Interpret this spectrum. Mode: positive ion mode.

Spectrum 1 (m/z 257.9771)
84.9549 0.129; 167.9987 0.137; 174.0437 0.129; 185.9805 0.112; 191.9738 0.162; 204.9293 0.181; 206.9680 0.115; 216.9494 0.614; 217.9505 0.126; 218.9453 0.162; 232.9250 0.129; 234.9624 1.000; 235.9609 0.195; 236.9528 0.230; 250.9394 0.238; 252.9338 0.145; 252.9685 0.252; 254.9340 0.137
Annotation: Reads as inorganic or metal-containing ion. A better scan would help confirm this. Retention time: 0.2 min.

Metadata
Sample origin: Homo sapiens
MS platform: maXis
Study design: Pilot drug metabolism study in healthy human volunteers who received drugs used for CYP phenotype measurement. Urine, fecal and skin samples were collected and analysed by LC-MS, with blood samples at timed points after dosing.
Material: skin
Clinical group: healthy
Project: DrugMetabolism
